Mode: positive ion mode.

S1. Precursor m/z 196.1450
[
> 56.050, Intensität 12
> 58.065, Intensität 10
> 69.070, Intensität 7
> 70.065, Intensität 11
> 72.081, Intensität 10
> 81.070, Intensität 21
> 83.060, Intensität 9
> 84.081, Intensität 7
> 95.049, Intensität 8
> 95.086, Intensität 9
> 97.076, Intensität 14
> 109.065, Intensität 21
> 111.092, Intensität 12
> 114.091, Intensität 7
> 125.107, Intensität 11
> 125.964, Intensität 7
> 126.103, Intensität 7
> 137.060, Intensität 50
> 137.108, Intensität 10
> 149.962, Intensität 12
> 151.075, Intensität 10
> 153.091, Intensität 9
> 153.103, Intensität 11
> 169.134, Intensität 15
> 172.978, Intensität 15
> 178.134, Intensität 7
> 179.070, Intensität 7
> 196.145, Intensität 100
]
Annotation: Best ion formula, uncertain: C10H18N3O+. The call may need more than this one scan. RT 0.2 min.
Annotated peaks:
  56.050 C3H6N+
  58.065 C3H8N+
  69.070 C5H9+
  70.065 C4H8N+
  72.081 C4H10N+
  81.070 C6H9+
  83.060 C4H7N2+
  84.081 C5H10N+
  95.049 C6H7O+
  95.086 C7H11+
  97.076 C5H9N2+
  109.065 C7H9O+
  111.092 C6H11N2+
  114.091 C6H12NO+
  125.107 C7H13N2+
  126.103 C6H12N3+
  137.108 C8H13N2+
  153.103 C8H13N2O+
  169.134 C9H17N2O+
  178.134 C10H16N3+
  196.145 C10H18N3O+ (precursor)

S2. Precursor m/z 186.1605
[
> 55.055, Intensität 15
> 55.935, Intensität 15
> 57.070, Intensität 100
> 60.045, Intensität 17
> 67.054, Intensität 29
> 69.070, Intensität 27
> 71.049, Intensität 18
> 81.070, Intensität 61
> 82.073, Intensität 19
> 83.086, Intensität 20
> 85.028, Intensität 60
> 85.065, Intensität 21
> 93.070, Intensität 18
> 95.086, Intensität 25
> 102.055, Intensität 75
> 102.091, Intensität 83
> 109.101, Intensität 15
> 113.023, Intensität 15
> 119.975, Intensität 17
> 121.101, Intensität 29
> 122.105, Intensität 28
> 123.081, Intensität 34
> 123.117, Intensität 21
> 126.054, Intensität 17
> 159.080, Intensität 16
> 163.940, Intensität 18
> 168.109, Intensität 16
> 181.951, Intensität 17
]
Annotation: Low-mass fragments fit 109.101 C8H13+, 102.091 C5H12NO+, 95.086 C7H11+, 85.065 C5H9O+, 83.086 C6H11+, 81.070 C6H9+, 71.049 C4H7O+, 69.070 C5H9+, 67.054 C5H7+, 60.045 C2H6NO+, 57.070 C4H9+, 55.055 C4H7+. RT 0.2 min.

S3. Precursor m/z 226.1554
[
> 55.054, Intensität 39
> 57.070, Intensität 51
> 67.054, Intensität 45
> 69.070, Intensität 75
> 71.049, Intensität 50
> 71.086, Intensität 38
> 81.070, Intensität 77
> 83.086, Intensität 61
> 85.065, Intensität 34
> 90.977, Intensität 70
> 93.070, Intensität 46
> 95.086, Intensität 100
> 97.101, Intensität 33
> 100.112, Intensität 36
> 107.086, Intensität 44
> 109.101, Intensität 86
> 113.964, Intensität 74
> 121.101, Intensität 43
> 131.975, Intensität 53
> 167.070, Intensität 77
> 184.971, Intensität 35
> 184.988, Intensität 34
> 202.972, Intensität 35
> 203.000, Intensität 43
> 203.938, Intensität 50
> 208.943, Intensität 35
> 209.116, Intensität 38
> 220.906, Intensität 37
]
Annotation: Low-mass fragments fit 121.101 C9H13+, 109.101 C8H13+, 107.086 C8H11+, 100.112 C6H14N+, 97.101 C7H13+, 95.086 C7H11+, 93.070 C7H9+, 85.065 C5H9O+, 83.086 C6H11+, 81.070 C6H9+, 71.086 C5H11+, 71.049 C4H7O+, 69.070 C5H9+, 67.054 C5H7+, 57.070 C4H9+, 55.054 C4H7+. RT 0.2 min.

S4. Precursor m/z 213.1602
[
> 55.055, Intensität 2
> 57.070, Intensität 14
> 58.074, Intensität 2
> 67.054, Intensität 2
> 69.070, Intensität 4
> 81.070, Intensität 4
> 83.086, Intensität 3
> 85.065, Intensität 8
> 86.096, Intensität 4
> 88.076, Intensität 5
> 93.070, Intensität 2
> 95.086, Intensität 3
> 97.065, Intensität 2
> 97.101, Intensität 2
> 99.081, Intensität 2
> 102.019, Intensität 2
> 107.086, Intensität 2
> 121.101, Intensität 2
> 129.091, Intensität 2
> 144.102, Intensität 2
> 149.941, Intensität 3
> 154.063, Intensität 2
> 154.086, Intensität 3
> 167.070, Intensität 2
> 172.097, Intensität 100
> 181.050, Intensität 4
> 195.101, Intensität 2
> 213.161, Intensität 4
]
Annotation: Best ion formula, uncertain: C11H21N2O2+. The call may need more than this one scan. Some main peaks are unassigned, so the spectrum may be mixed. RT 0.2 min.

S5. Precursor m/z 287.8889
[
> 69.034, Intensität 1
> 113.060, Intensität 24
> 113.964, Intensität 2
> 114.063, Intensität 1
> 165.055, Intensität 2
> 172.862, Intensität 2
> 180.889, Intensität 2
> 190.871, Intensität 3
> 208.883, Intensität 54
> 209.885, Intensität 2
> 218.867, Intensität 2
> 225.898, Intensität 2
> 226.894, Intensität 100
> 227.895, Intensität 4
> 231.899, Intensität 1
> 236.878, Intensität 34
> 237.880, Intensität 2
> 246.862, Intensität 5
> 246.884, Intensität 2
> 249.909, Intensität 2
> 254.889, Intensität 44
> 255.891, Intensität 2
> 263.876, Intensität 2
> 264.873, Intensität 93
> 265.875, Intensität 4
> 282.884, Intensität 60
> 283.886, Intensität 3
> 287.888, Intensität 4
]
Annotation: Reads as inorganic or metal-containing ion. RT 0.3 min.

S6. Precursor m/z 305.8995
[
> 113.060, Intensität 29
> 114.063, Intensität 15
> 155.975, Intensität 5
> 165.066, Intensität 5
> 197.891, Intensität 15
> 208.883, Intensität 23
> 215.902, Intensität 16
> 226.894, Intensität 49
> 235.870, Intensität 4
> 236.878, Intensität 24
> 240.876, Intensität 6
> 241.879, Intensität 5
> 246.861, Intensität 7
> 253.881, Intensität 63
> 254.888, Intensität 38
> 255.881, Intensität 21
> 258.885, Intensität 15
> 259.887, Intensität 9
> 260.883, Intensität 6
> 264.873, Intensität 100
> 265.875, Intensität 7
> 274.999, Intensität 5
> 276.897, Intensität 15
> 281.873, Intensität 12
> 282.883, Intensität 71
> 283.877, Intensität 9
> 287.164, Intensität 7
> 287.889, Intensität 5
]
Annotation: Reads as inorganic or metal-containing ion. RT 0.3 min.

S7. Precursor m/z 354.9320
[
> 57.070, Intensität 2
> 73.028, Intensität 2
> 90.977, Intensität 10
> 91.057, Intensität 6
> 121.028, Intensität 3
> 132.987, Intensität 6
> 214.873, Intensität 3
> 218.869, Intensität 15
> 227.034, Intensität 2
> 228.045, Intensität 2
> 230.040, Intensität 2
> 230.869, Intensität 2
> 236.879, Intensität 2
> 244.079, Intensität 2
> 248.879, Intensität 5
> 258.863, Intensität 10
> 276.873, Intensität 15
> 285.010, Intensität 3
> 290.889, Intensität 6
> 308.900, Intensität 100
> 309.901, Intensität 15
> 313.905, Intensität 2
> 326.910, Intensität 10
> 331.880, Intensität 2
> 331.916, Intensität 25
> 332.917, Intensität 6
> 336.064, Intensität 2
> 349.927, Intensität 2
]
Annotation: Reads as inorganic or metal-containing ion. RT 0.3 min.

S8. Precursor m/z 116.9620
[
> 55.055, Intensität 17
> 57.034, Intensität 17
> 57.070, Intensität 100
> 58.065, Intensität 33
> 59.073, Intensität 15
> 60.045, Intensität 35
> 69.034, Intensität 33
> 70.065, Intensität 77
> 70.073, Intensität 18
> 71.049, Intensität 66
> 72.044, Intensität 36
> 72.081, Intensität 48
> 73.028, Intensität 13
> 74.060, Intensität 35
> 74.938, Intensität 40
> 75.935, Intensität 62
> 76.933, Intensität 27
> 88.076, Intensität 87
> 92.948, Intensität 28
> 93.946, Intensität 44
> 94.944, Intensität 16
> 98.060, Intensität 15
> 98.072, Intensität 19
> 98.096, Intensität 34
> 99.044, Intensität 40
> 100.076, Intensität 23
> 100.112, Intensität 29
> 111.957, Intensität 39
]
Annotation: Unassigned. RT 0.3 min.

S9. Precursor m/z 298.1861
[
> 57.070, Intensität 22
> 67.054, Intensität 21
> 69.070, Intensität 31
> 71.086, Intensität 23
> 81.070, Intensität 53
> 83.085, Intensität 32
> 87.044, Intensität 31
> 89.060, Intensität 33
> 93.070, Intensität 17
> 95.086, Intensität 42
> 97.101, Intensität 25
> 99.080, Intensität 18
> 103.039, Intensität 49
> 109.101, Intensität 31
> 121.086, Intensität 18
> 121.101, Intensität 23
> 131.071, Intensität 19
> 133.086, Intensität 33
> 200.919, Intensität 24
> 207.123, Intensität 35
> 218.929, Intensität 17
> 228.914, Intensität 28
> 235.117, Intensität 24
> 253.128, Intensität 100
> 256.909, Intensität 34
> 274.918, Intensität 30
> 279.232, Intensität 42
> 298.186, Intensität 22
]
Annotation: Best ion formula, uncertain: C12H28NO7+. RT 0.7 min.
Annotated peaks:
  57.070 C4H9+
  67.054 C5H7+
  69.070 C5H9+
  71.086 C5H11+
  81.070 C6H9+
  83.085 C6H11+
  87.044 C4H7O2+
  89.060 C4H9O2+
  93.070 C7H9+
  95.086 C7H11+
  97.101 C7H13+
  99.080 C6H11O+
  103.039 C4H7O3+
  109.101 C8H13+
  121.086 C5H13O3+
  121.101 C9H13+
  131.071 C6H11O3+
  133.086 C6H13O3+
  207.123 C9H19O5+
  235.117 C10H19O6+
  253.128 C10H21O7+
  298.186 C12H28NO7+ (precursor)

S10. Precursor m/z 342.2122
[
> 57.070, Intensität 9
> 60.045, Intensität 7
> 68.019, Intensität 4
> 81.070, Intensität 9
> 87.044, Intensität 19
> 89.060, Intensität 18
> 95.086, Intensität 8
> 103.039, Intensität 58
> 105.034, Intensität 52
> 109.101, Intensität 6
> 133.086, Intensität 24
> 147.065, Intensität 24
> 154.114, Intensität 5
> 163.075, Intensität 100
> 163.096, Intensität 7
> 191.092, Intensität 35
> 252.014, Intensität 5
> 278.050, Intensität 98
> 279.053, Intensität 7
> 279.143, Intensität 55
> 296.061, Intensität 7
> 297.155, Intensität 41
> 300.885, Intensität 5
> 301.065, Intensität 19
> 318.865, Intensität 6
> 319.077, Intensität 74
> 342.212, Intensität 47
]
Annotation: Best ion formula, uncertain: C14H32NO8+. The call may need more than this one scan. RT 0.9 min.
Annotated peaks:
  57.070 C4H9+
  81.070 C6H9+
  87.044 C4H7O2+
  89.060 C4H9O2+
  95.086 C7H11+
  103.039 C4H7O3+
  105.034 C7H5O+
  109.101 C8H13+
  133.086 C6H13O3+
  147.065 C6H11O4+
  163.075 C10H11O2+
  163.096 C7H15O4+
  297.155 C12H25O8+
  342.212 C14H32NO8+ (precursor)

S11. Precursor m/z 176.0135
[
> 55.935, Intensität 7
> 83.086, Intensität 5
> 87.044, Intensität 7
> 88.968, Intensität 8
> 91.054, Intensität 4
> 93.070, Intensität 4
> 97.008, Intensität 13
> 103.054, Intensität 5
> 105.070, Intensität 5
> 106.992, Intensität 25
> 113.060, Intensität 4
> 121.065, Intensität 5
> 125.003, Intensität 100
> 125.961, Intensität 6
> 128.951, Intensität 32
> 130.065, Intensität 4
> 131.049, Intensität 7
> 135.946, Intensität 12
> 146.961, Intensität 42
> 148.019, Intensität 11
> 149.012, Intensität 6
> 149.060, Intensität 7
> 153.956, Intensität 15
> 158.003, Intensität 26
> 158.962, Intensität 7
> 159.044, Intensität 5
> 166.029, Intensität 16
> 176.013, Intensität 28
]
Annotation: Neutral losses: H2O to 158.003, CO to 148.019. RT 1.2 min.

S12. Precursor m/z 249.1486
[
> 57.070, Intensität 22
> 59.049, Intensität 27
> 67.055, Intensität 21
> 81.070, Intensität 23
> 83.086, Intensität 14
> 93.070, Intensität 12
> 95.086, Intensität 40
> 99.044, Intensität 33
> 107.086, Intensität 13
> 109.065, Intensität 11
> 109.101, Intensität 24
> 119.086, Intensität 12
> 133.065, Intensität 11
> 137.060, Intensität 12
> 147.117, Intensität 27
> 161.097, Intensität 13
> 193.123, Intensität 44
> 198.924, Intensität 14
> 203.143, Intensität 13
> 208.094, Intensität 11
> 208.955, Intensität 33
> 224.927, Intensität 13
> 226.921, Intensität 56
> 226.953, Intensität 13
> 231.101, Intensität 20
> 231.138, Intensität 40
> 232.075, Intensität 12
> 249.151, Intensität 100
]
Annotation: Neutral losses: H2O to 231.138, CH2O2 to 203.143. Low-mass fragments fit 147.117 C11H15+, 137.060 C8H9O2+, 119.086 C9H11+, 109.101 C8H13+, 109.065 C7H9O+, 107.086 C8H11+, 99.044 C5H7O2+, 95.086 C7H11+, 93.070 C7H9+, 83.086 C6H11+, 81.070 C6H9+, 67.055 C5H7+, 59.049 C3H7O+, 57.070 C4H9+. RT 1.6 min.

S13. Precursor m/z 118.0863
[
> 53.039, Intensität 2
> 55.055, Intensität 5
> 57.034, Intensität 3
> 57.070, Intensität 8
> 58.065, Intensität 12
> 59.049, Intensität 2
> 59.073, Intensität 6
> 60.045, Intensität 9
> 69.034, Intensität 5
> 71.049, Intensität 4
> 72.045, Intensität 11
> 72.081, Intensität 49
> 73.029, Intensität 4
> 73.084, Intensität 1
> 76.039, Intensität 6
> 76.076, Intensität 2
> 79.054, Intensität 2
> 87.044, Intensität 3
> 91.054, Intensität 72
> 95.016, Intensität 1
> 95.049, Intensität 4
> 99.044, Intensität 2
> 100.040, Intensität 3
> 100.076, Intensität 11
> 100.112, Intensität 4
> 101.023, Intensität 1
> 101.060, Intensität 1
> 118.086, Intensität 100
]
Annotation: The ion is C5H12NO2+. RT 1.8 min.
Annotated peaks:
  55.055 C4H7+
  57.034 C3H5O+
  57.070 C4H9+
  58.065 C3H8N+
  60.045 C2H6NO+
  69.034 C4H5O+
  71.049 C4H7O+
  72.045 C3H6NO+
  72.081 C4H10N+
  73.029 C3H5O2+
  76.039 C2H6NO2+
  87.044 C4H7O2+
  100.076 C5H10NO+
  118.086 C5H12NO2+ (precursor)

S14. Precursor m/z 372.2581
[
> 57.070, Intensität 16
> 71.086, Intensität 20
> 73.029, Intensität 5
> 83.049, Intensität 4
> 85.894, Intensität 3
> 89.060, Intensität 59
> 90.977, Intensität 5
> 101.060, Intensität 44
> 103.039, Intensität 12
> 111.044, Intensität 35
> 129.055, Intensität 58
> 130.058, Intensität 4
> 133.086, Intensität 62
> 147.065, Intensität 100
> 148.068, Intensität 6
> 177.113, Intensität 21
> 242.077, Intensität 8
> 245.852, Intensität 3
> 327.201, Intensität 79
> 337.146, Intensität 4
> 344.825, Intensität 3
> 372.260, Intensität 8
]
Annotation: Neutral losses: C2H7N to 327.201. Low-mass fragments fit 147.065 C6H11O4+, 133.086 C6H13O3+, 129.055 C6H9O3+, 111.044 C6H7O2+, 103.039 C4H7O3+, 101.060 C5H9O2+, 89.060 C4H9O2+, 73.029 C3H5O2+, 71.086 C5H11+, 57.070 C4H9+. Commonly read as 133.086 (polyethylene glycol unit), 89.060 (polyethylene glycol unit), though other structures fit. RT 2.1 min.

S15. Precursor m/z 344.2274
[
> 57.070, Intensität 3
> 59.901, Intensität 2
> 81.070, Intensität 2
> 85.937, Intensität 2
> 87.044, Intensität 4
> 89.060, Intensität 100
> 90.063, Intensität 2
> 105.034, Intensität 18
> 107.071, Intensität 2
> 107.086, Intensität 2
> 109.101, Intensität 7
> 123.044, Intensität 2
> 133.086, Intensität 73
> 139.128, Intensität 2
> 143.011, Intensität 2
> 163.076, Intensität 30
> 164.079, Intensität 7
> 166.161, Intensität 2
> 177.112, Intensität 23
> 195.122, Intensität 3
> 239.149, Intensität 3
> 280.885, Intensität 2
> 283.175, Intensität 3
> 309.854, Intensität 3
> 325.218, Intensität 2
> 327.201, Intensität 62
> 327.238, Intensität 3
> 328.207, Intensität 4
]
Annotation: Likely heptaethylene glycol, OCCOCCOCCOCCOCCOCCOCCO (C14H30O8, [M+NH4]+). RT 2.2 min.
Annotated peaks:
  87.044 C4H7O2+
  89.060 C4H9O2+ (*CCOCCO)
  105.034 C7H5O+
  109.101 C8H13+
  133.086 C6H13O3+ (*CCOCCOCCO)
  163.076 C10H11O2+
  177.112 C8H17O4+ (*CCOCCOCCOCCO)
  327.201 C14H31O8+
Candidates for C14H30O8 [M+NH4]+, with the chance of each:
  86% heptaethylene glycol, OCCOCCOCCOCCOCCOCCOCCO
  14% not listed

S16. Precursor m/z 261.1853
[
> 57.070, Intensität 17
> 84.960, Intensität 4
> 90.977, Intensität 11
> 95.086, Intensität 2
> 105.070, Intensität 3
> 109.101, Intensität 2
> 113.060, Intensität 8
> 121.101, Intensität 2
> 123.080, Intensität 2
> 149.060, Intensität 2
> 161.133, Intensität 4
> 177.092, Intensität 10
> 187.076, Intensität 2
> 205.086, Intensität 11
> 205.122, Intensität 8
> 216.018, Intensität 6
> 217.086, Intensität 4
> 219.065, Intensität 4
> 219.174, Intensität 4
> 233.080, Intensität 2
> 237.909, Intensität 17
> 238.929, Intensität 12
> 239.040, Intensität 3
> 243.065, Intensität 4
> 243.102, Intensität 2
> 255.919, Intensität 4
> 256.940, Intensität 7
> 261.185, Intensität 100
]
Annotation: Best ion formula, uncertain: C17H25O2+. This scan alone may not settle the call. RT 2.4 min.

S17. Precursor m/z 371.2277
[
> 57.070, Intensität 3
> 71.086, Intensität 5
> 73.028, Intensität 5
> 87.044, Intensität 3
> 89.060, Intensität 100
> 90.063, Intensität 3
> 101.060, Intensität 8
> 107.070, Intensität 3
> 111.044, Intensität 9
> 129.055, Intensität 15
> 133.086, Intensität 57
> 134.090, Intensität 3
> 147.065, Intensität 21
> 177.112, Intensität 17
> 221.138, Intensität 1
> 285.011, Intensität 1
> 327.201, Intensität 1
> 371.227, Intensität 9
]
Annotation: Likely Octaethylene glycol, OCCOCCOCCOCCOCCOCCOCCOCCO (C16H34O9, [M+H]+). RT 2.6 min.
Annotated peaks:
  71.086 C5H11+
  73.028 C3H5O2+
  89.060 C4H9O2+ (*CCOCCO)
  101.060 C5H9O2+
  111.044 C6H7O2+
  129.055 C6H9O3+
  133.086 C6H13O3+ (*CCOCCOCCO)
  147.065 C6H11O4+
  177.112 C8H17O4+ (*CCOCCOCCOCCO)
  371.227 C16H35O9+ (precursor)
Candidates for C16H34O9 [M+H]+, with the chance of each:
  89% Octaethylene glycol, OCCOCCOCCOCCOCCOCCOCCOCCO
  11% not listed

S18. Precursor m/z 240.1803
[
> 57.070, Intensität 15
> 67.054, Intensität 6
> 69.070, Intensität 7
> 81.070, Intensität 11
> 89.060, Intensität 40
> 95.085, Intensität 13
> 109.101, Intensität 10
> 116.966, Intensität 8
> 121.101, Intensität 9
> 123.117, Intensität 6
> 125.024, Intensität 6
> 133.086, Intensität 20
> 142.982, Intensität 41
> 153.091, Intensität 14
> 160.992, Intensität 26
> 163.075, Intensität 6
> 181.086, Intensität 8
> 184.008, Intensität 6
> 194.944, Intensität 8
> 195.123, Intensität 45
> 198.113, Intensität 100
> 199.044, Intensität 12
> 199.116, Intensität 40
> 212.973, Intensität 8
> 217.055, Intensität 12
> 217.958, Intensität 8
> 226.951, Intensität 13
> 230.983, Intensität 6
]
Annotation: Best ion formula, uncertain: C10H26NO5+. This scan alone may not settle the call. Some main peaks are unassigned, so the spectrum may be mixed. RT 3.1 min.

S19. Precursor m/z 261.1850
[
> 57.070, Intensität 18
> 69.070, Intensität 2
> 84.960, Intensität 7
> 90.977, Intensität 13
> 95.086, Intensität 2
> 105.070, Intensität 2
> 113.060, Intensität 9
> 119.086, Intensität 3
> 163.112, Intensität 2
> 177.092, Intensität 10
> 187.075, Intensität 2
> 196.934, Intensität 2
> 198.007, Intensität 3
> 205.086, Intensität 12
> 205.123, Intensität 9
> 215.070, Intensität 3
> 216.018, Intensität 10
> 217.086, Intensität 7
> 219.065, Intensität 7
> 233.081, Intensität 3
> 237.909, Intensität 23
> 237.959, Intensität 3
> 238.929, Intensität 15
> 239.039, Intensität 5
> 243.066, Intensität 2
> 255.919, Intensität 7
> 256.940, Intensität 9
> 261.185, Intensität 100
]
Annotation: Best ion formula, uncertain: C17H25O2+. RT 3.1 min.

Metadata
Instrument: Q Exactive
Study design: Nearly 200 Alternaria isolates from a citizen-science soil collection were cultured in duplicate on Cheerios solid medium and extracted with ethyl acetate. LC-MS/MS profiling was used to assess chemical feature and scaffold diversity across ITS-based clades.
Run type: blank
Method: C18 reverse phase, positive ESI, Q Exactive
Project: Chemical and Genetic Fungal Diversity
